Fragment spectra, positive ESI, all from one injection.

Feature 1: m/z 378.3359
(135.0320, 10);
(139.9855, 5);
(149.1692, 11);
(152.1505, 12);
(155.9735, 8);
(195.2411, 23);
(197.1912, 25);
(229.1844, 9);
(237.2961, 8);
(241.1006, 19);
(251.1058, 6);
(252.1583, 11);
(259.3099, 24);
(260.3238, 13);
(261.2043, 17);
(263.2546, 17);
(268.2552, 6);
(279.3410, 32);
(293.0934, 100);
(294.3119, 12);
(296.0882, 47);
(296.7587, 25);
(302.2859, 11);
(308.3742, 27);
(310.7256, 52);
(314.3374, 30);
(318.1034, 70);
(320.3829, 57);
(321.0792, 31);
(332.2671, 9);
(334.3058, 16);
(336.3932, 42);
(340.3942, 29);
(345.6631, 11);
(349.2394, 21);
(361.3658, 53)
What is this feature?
Ion formula C22H45NNaO2+; adduct and structure open. This ion alone may not settle the call. Some main peaks are unassigned, so the spectrum may be mixed. Retention 1784 s.

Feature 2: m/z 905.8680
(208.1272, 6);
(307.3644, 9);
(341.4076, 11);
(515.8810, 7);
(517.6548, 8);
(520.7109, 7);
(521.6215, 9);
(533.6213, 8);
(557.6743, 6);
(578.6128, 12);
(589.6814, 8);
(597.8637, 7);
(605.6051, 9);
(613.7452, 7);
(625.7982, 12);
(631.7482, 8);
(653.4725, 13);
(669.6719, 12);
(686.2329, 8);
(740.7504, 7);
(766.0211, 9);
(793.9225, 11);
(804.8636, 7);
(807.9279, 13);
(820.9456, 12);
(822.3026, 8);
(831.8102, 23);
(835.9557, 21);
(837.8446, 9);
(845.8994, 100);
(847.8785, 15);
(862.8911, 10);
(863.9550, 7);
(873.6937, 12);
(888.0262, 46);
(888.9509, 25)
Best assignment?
Tentative composition C57H113N2O5+. This ion alone may not settle the call. Retention 1771 s.

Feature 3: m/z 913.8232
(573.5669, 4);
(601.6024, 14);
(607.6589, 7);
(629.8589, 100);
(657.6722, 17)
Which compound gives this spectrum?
Ion formula C57H110NaO6+; adduct and structure open. A better scan would help confirm this. Some main peaks are unassigned, so the spectrum may be mixed. Retention 1779 s.

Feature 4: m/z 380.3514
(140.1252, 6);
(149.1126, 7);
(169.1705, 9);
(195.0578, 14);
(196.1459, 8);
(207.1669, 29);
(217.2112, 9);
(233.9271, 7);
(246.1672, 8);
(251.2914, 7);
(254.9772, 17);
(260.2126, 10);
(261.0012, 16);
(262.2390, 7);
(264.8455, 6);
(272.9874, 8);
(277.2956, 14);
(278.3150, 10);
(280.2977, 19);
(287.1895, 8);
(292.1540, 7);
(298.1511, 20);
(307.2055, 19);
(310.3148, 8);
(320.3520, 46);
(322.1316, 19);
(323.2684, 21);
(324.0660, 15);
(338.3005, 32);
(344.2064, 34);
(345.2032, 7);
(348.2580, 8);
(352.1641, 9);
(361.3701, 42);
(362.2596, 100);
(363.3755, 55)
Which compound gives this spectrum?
Ion formula C22H47NNaO2+; adduct and structure open. This ion alone may not settle the call. Some main peaks are unassigned, so the spectrum may be mixed. Retention 1788 s.

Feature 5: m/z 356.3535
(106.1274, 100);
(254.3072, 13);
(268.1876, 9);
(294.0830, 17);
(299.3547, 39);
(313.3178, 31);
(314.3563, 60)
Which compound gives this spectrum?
Tentative composition C22H46NO2+. Some main peaks are unassigned, so the spectrum may be mixed. Retention 1777 s.

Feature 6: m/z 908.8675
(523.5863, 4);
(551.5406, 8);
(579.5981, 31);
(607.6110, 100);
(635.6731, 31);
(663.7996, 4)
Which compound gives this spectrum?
Ion formula C57H114NO6+; adduct and structure open. Retention 1778 s.

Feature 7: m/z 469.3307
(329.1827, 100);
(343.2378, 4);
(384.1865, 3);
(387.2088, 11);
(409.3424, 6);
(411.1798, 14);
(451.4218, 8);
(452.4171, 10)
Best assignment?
Tentative composition C28H46NaO4+. A better scan would help confirm this. Some main peaks are unassigned, so the spectrum may be mixed. Retention 1776 s.

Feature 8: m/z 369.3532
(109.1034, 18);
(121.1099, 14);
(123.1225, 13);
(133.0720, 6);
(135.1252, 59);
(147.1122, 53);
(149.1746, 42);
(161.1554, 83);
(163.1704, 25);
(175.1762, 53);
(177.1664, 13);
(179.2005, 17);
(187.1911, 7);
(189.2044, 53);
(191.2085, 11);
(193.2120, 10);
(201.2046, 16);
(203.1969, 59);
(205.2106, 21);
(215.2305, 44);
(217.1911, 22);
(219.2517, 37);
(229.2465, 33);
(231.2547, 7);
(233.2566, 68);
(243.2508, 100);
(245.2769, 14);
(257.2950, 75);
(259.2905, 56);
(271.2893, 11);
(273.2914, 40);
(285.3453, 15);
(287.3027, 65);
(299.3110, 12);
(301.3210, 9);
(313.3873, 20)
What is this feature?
Ion formula C27H45+; adduct and structure open. A better scan would help confirm this. Some main peaks are unassigned, so the spectrum may be mixed. Retention 1785 s.

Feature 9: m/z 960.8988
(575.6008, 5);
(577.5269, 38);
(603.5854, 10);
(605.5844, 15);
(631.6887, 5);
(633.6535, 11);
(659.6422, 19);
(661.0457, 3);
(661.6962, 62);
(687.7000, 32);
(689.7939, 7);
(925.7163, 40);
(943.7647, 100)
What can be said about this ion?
Tentative composition C61H118NO6+. Retention 1773 s.

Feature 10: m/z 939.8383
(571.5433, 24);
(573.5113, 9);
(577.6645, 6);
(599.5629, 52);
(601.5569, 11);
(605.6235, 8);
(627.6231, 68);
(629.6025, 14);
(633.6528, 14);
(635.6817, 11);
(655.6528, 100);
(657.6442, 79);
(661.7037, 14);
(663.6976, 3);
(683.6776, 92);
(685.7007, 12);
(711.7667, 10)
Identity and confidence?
Tentative composition C59H112NaO6+. A better scan would help confirm this. Retention 1778 s.

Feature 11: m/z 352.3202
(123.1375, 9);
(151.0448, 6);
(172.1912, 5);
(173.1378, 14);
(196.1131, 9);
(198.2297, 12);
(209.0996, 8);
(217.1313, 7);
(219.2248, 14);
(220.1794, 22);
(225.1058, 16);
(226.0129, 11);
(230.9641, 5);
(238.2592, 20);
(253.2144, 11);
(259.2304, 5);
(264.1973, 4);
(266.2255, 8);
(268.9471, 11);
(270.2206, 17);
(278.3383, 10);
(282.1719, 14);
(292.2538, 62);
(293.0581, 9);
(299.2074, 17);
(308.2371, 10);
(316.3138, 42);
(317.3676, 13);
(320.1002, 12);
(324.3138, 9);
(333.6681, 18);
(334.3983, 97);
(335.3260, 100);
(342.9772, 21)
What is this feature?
Tentative composition C20H43NNaO2+. This ion alone may not settle the call. Some main peaks are unassigned, so the spectrum may be mixed. Retention 1789 s.

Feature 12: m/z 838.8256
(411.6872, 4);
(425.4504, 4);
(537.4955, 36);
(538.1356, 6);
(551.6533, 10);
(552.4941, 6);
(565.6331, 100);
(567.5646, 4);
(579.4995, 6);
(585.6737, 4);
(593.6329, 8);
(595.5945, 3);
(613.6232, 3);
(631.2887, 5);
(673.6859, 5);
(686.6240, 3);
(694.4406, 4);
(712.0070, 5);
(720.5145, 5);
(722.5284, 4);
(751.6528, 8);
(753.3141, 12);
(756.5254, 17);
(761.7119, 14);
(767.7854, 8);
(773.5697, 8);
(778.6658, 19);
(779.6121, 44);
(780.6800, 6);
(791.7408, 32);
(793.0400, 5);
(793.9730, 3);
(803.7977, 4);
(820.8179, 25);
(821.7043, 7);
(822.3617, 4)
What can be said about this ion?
Tentative composition C53H108NO5+. Retention 1770 s.

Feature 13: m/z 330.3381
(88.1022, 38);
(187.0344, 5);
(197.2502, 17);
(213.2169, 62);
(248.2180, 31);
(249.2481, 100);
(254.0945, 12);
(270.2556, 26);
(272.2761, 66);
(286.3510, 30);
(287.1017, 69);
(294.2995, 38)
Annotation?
Tentative composition C20H44NO2+. Some main peaks are unassigned, so the spectrum may be mixed. Retention 1787 s.

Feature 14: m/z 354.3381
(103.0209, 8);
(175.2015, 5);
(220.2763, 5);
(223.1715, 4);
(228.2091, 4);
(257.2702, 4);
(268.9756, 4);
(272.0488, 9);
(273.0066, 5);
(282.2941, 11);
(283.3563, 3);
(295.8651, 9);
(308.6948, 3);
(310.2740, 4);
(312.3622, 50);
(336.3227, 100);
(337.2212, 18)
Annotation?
Tentative composition C22H44NO2+. Retention 1783 s.

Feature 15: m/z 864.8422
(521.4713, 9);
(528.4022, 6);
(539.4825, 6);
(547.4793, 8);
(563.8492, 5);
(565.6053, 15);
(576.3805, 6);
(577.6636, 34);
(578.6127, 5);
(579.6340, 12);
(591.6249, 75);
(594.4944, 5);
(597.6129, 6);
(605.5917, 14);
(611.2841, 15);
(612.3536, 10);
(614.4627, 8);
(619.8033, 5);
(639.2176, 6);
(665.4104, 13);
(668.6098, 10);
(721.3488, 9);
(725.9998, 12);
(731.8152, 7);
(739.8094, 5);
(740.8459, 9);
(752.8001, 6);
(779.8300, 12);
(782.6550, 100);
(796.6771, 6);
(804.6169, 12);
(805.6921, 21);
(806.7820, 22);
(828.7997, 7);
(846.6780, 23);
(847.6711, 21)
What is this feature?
Tentative composition C55H110NO5+. A better scan would help confirm this. Retention 1766 s.

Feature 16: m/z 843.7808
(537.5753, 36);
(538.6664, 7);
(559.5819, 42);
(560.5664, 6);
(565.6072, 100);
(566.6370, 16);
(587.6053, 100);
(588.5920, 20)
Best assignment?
Tentative composition C53H104NaO5+. This ion alone may not settle the call. Retention 1771 s.

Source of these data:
Organism: Homo sapiens
Acquired on: LTQ Orbitrap Velos
Strain: HEK293T
Time: 48 h
Material: cells
Project: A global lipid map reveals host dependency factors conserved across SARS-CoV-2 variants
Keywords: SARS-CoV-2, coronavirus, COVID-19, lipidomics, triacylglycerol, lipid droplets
